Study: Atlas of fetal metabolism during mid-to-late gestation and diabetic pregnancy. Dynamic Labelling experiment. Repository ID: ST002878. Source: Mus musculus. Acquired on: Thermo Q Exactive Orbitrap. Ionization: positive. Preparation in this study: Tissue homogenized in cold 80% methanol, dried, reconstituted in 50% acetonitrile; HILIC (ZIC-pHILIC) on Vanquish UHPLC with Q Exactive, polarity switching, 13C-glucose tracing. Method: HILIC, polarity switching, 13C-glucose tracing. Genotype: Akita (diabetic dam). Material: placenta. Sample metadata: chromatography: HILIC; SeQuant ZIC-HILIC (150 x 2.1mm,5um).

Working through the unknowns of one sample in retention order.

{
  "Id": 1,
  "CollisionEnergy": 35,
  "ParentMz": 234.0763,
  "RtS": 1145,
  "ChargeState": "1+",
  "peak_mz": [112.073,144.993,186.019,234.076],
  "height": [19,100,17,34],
  "label": ["C4H11NNaO+","C3H6NaO3S+ loss of C4H11NO","","C7H17NNaO4S+ (precursor)"]
}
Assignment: [M+Na]+ of C7H17NO4S; best candidate, uncertain: C[N+](C)(CCO)CCCS(=O)(=O)[O-]. Class: Organic sulfonic acids and derivatives.
Chance of each structure for C7H17NO4S [M+Na]+: 53% C[N+](C)(CCO)CCCS(=O)(=O)[O-]; 47% other

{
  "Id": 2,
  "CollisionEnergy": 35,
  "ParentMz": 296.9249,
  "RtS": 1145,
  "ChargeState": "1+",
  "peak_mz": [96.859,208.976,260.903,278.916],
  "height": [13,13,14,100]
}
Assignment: Reads as inorganic or metal-containing ion.

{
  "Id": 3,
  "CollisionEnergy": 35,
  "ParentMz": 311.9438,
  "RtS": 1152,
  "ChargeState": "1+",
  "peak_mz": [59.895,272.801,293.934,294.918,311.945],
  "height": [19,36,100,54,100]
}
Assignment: Reads as inorganic or metal-containing ion.

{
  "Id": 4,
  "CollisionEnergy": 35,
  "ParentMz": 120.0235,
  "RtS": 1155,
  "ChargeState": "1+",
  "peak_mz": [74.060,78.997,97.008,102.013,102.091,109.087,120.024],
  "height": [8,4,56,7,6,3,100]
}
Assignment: Neutral losses: H2O to 102.013. Formula: undetermined. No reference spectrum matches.

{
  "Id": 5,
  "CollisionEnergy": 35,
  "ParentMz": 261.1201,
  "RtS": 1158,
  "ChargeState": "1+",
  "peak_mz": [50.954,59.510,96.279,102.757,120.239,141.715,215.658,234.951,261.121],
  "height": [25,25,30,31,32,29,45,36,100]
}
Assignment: The ion is C12H18N2NaO3+. This ion alone may not settle the call. Much of the strong signal is not assigned to this ion.

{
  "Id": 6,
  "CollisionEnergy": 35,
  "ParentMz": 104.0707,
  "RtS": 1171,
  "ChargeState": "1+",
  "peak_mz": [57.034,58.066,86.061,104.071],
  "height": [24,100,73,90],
  "label": ["C3H5O+ loss of CH5NO","C3H8N+ loss of CH2O2","C4H8NO+ loss of H2O","C4H10NO2+ (precursor)"]
}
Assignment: [M+H]+ of C4H9NO2; a weak lead is 3-aminoisobutanoic acid, CC(CN)C(=O)O or something close to it.
Chance of each structure for C4H9NO2 [M+H]+: 50% 3-aminoisobutanoic acid, CC(CN)C(=O)O; 50% other

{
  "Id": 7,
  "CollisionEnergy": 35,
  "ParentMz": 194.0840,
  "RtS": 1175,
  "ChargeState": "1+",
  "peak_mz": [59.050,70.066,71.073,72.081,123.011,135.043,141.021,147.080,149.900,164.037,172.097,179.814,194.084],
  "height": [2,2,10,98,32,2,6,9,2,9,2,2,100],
  "label": ["","","","C4H10N+","C3H7O3S+ loss of C4H9N","","","","","C5H10NO3S+ loss of C2H6","","","C7H16NO3S+ (precursor)"]
}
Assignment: Ion formula probably C7H16NO3S+.

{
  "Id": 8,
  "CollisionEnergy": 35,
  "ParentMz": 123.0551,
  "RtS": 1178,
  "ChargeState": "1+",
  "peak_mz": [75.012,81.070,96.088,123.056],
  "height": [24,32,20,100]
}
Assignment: The ion is C6H7N2O+. A better scan would help confirm this. The spectrum may be mixed.
